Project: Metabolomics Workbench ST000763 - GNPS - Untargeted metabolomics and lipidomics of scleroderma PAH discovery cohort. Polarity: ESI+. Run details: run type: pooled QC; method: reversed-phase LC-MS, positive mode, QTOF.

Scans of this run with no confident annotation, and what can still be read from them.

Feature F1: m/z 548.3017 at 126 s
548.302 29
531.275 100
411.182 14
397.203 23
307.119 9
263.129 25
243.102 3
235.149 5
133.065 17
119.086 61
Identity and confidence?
C33H42NO6+; most likely C33H38O6 as [M+NH4]+. No structure assigned. Estimated probability 0.90.
Assigned peaks: 119.086 = C9H11+; 133.065 = C9H9O+; 235.149 = C18H19+; 263.129 = C15H19O4+; 307.119 = C16H19O6+; 397.203 = C24H29O5+ loss of C9H13NO; 411.182 = C24H27O6+ loss of C9H15N; 531.275 = C33H39O6+ loss of NH3; 548.302 = C33H42NO6+ precursor

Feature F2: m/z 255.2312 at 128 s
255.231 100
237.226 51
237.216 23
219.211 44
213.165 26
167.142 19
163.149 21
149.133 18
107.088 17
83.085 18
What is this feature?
Tentative composition C16H31O2+.

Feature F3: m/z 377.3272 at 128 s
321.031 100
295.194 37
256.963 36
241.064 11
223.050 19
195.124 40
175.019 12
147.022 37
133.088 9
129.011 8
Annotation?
Tentative composition C21H45O5+.

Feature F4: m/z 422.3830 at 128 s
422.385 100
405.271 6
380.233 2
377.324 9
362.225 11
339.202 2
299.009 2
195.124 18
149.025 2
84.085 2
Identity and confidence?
Tentative composition C23H52NO5+. A better scan would help confirm this.

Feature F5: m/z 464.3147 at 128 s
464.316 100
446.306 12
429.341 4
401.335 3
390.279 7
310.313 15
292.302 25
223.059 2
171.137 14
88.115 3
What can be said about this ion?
Probably LPE O-18:2, C23H46NO6P, as [M+H]+. Estimated probability 0.85.
Assigned peaks: 171.137 = C10H19O2+; 292.302 = C20H38N+ loss of C3H9O6P; 310.313 = C20H40NO+ loss of C3H7O5P; 390.279 = C20H41NO4P+ loss of C3H6O2; 446.306 = C23H45NO5P+ loss of H2O; 464.316 = C23H47NO6P+ precursor

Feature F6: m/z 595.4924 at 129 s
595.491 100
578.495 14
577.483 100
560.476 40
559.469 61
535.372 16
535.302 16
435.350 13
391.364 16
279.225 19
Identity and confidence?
Tentative composition C36H67O6+. A better scan would help confirm this.

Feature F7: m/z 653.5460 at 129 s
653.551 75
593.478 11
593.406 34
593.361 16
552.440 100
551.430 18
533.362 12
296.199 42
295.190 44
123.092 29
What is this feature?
Tentative composition C38H73N2O6+. Another ion of the same compound would help confirm this. Estimated probability 0.52.
Assigned peaks: 123.092 = C7H11N2+; 295.190 = C17H27O4+; 296.199 = C17H28O4+•; 551.430 = C33H59O6+ loss of C5H14N2; 552.440 = C33H60O6+•; 593.478 = C36H65O6+ loss of C2H8N2; 653.551 = C38H73N2O6+ precursor

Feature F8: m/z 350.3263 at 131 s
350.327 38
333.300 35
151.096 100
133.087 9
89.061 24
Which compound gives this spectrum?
Tentatively 2-[2-(2-tridecoxyethoxy)ethoxy]ethanol, CCCCCCCCCCCCCOCCOCCOCCO or a related isomer (C19H40O4, [M+NH4]+). Estimated probability 0.51.
Ranked candidates for C19H40O4 [M+NH4]+: 2-[2-(2-tridecoxyethoxy)ethoxy]ethanol, CCCCCCCCCCCCCOCCOCCOCCO: 51%; something else: 49%
Assigned peaks: 151.096 = C6H15O4+ loss of C13H29N; 333.300 = C19H41O4+ loss of NH3; 350.327 = C19H44NO4+ precursor
